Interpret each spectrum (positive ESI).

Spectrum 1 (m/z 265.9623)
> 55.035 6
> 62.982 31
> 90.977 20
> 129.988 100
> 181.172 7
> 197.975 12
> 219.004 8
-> Reads as inorganic or metal-containing ion. Eluted at 9.4 min.

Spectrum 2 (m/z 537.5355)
> 57.085 4
> 281.297 32
> 282.279 100 C18H36NO+
> 295.005 6
> 299.306 22 C18H39N2O+
> 322.899 5
> 341.922 6
> 441.295 6
-> Likely N-[2-(hexadecanoylamino)ethyl]hexadecanamide, CCCCCCCCCCCCCCCC(=O)NCCNC(=O)CCCCCCCCCCCCCCC or a close isomer (C34H68N2O2, [M+H]+). Class: Fatty Acyls. Eluted at 9.7 min.
Structure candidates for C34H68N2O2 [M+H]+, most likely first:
N-[2-(hexadecanoylamino)ethyl]hexadecanamide, CCCCCCCCCCCCCCCC(=O)NCCNC(=O)CCCCCCCCCCCCCCC: 0.72
2-hexyl-N-[2-(2-hexyldecanoylamino)ethyl]decanamide, CCCCCCCCC(CCCCCC)C(=O)NCCNC(=O)C(CCCCCC)CCCCCCCC: 0.04
something else: 0.24

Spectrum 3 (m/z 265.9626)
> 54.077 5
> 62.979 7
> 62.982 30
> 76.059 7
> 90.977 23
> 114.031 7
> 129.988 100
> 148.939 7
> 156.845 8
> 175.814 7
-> Reads as inorganic or metal-containing ion. Eluted at 10.0 min.

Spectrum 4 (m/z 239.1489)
> 62.982 12
> 65.942 4
> 89.060 100 C4H9O2+ (C6H14O4 lost)
> 133.086 30 C6H13O3+ (C4H10O3 lost)
> 218.090 5
> 239.151 7 C10H23O6+ (precursor)
-> [M+H]+ of C10H22O6; best candidate, uncertain: pentaethylene glycol, OCCOCCOCCOCCOCCO. Class: Organooxygen compounds. Eluted at 10.2 min.
Structure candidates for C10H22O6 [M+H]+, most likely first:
pentaethylene glycol, OCCOCCOCCOCCOCCO: 0.68
4-[2-[2-(2-hydroxyethoxy)ethoxy]ethoxy]butane-1,3-diol, OCCOCCOCCOCC(O)CCO: 0.03
something else: 0.29

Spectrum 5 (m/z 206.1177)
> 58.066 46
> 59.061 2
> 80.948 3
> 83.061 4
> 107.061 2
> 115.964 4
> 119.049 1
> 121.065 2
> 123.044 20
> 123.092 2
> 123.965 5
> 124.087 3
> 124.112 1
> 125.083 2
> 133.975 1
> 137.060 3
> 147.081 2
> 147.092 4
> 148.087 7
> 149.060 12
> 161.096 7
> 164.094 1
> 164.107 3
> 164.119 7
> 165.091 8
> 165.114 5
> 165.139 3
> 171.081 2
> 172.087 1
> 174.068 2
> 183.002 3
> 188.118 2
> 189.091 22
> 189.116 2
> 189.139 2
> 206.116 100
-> Mass differences fit NH3 to 189.091, CH3NO to 161.096. Ranked ion formulas (unconfirmed): C12H16NO2+ (54% of fragment height). If C12H16NO2+: assigned ions: 189.091 C12H13O2+, 165.091 C10H13O2+, 164.107 C10H14NO+, 161.096 C11H13O+, 149.060 C9H9O2+, 147.081 C10H11O+, 137.060 C8H9O2+, 123.044 C7H7O2+, 121.065 C8H9O+, 58.066 C3H8N+. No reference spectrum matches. Eluted at 10.2 min.

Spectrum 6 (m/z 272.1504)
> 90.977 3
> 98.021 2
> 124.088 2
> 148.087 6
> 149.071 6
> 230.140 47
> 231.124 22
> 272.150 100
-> Reads as inorganic or metal-containing ion. This scan alone may not settle the call. Eluted at 10.2 min.

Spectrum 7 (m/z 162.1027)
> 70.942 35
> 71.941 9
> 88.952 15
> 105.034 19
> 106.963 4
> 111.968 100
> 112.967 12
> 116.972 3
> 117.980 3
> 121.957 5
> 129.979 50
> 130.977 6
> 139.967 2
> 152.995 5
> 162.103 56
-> Best ion formula, uncertain: C9H12N3+. Much of the strong signal is not assigned to this ion. Eluted at 10.2 min.

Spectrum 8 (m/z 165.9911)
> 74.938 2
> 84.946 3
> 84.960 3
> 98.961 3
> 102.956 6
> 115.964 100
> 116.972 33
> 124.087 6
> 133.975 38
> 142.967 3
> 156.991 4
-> Reads as inorganic or metal-containing ion. Eluted at 10.3 min.

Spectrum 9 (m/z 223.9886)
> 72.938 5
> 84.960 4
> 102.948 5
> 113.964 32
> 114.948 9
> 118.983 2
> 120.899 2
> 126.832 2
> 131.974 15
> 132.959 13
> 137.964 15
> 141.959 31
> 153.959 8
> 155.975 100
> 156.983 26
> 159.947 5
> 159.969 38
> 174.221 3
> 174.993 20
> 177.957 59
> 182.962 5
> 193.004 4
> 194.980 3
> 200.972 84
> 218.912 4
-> Reads as inorganic or metal-containing ion. Eluted at 10.3 min.

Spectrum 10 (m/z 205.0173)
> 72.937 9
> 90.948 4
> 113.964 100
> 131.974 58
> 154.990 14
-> Reads as inorganic or metal-containing ion. Eluted at 10.3 min.

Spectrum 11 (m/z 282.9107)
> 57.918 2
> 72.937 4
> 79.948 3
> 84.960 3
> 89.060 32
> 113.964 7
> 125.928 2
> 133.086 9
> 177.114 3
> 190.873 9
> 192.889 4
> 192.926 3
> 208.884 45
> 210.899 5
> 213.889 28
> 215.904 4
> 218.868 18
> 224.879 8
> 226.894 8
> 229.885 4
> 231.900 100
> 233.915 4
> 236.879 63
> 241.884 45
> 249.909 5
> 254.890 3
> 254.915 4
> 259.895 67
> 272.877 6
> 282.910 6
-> Reads as inorganic or metal-containing ion. Eluted at 10.3 min.

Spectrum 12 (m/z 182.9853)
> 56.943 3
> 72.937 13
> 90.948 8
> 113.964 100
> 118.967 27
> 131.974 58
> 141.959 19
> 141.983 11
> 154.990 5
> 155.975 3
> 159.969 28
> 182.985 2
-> Reads as inorganic or metal-containing ion. Eluted at 10.3 min.

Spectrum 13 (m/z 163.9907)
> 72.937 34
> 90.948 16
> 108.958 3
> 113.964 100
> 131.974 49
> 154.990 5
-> Reads as inorganic or metal-containing ion. Eluted at 10.3 min.

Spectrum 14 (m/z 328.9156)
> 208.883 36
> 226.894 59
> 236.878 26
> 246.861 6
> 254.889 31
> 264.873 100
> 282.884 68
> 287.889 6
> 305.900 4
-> Reads as inorganic or metal-containing ion. Eluted at 10.3 min.

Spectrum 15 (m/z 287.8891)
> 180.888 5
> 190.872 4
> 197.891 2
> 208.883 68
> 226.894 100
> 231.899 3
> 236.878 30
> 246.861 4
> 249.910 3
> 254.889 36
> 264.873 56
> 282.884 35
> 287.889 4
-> Reads as inorganic or metal-containing ion. Eluted at 10.3 min.

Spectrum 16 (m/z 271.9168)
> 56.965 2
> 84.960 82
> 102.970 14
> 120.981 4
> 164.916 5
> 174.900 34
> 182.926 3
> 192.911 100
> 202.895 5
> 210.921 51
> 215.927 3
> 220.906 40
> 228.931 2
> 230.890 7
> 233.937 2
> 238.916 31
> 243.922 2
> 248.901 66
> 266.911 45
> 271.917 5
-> Reads as inorganic or metal-containing ion. Eluted at 10.3 min.

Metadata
Sample origin: Homo sapiens
Instrument: Q Exactive
Study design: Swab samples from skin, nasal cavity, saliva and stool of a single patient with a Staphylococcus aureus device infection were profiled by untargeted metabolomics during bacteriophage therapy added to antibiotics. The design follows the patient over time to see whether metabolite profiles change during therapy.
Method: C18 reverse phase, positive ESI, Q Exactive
Time: day 33
Clinical group: Staphylococcus aureus device infection
Treatment: bacteriophage therapy with antibiotics
Material: saliva swab
Extract: methanol-water (4:1)
Title: Bacteriophage
